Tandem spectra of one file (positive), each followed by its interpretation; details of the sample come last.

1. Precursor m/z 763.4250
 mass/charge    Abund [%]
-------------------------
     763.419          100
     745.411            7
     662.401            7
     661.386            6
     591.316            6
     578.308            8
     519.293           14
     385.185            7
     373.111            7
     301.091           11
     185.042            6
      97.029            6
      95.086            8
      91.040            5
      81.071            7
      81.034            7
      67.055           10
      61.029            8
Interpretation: Low-mass fragments fit 97.029 C5H5O2+, 95.086 C7H11+, 91.040 C3H7O3+, 81.071 C6H9+, 81.034 C5H5O+. Collision energy 27.5.

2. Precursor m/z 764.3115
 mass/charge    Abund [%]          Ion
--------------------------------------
     387.143           49  C21H23O7+
     369.134           27  C21H21O6+
     355.117           11  C20H19O6+
     339.122            9  C20H19O5+
     337.107           13  C20H17O5+
     263.091           22  C14H15O5+
     191.070          100  C11H11O3+
     181.049           19    C9H9O4+
     179.070            8  C10H11O3+
     175.075           12  C11H11O2+
     167.070           16   C9H11O3+
     163.075           21  C10H11O2+
     151.039           81    C8H7O3+
     147.044            8    C9H7O2+
     137.060           65    C8H9O2+
     131.049           28     C9H7O+
     119.049            7     C8H7O+
     103.054           16      C8H7+
Interpretation: Tentatively COc1cc(C2OC(c3cc(OC)c(OC(CO)C(O)c4ccc(OC5OC(CO)C(O)C(O)C5O)c(OC)c4)c(OC)c3)C3COCC23)ccc1O or a related isomer (C37H46O16, [M+NH4]+). Collision energy 27.5.

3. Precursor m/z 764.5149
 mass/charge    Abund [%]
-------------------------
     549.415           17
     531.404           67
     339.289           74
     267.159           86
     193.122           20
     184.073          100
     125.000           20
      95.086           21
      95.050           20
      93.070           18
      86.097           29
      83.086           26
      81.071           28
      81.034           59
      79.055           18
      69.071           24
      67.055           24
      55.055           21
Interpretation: Low-mass fragments fit 95.086 C7H11+, 95.050 C6H7O+, 93.070 C7H9+, 86.097 C5H12N+, 83.086 C6H11+, 81.071 C6H9+, 81.034 C5H5O+, 79.055 C6H7+, 67.055 C5H7+. Collision energy 27.5.

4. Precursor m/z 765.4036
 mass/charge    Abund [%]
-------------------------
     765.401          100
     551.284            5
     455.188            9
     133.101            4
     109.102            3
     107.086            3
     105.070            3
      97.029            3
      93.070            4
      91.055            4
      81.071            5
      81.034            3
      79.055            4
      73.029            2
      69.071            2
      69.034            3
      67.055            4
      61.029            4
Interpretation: Low-mass fragments fit 133.101 C10H13+, 109.102 C8H13+, 107.086 C8H11+, 105.070 C8H9+, 97.029 C5H5O2+, 93.070 C7H9+, 91.055 C7H7+, 81.071 C6H9+, 81.034 C5H5O+, 79.055 C6H7+, 73.029 C3H5O2+, 69.034 C4H5O+, 67.055 C5H7+. Collision energy 27.5.

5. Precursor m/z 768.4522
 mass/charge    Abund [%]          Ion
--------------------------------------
     571.362          100  C34H51O7+
     365.232           31  C21H33O5+
     291.195           76  C18H27O3+
     281.175           46  C16H25O4+
     207.138           15  C13H19O2+
     171.117           14    C13H15+
     147.117           17    C11H15+
     119.086           18     C9H11+
     105.070           25      C8H9+
      95.086           15     C7H11+
      95.050           17     C6H7O+
      93.070           35      C7H9+
      91.055           34      C7H7+
      81.071           29      C6H9+
      79.055           45      C6H7+
      69.071           21      C5H9+
      67.055           35      C5H7+
      55.055           21      C4H7+
Interpretation: C40H66NO13+; most likely C40H62O13 as [M+NH4]+. No structure assigned. Collision energy 27.5.

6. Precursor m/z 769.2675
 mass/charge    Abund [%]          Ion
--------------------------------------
     769.267          100  precursor
     410.135            7 C21H23NaO7+•
     395.111            3 C20H20NaO7+
     381.116            3 C16H22NaO9+
     365.122            2
     203.053            2 C6H12NaO6+
     201.037            2 C6H10NaO6+
     185.056            1
     185.042           10 C6H10NaO5+
     167.032            2  C6H8NaO4+
     163.076            2  C10H11O2+
     153.018            4    C7H5O4+
     137.060            5    C8H9O2+
     131.049            4     C9H7O+
     113.021            4  C3H6NaO3+
     103.055            2      C8H7+
      95.011            4  C3H4NaO2+
      83.011            2  C2H4NaO2+
Interpretation: Best ion formula, uncertain: C37H46NaO16+. Collision energy 27.5.

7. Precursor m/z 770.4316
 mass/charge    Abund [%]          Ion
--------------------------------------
     573.342           18  C33H49O8+
     271.169           30  C18H23O2+
     227.128          100  C12H19O4+
     211.133           28  C12H19O3+
     193.122           15  C12H17O2+
     189.112           22   C9H17O4+
     125.096           33    C8H13O+
     119.086           29     C9H11+
     117.070           14      C9H9+
     107.086           14     C8H11+
      97.102           36     C7H13+
      91.055           23      C7H7+
      83.086           21     C6H11+
      81.071           19      C6H9+
      81.034           19     C5H5O+
      79.055           23      C6H7+
      67.055           19      C5H7+
      55.055           33      C4H7+
Interpretation: C39H64NO14+; most likely C39H60O14 as [M+NH4]+. No structure assigned. Collision energy 27.5.

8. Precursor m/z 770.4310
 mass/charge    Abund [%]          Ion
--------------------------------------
     573.342           94  C33H49O8+
     365.232           46  C21H33O5+
     291.195          100  C18H27O3+
     283.154           66  C15H23O5+
     145.101           20    C11H13+
     119.086           21     C9H11+
     107.086           26     C8H11+
     105.070           33      C8H9+
      95.086           19     C7H11+
      93.070           41      C7H9+
      91.055           37      C7H7+
      83.086           19     C6H11+
      81.071           40      C6H9+
      81.034           25     C5H5O+
      79.055           45      C6H7+
      69.071           28      C5H9+
      67.055           43      C5H7+
      55.055           35      C4H7+
Interpretation: C39H64NO14+; most likely C39H60O14 as [M+NH4]+. No structure assigned. Collision energy 27.5.

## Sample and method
Study organism: Stachyurus yunnanensis
Instrument: Q Exactive
Data set: Reference metabolome of Stachyurus yunnanensis, several tissues, redundant spectra removed
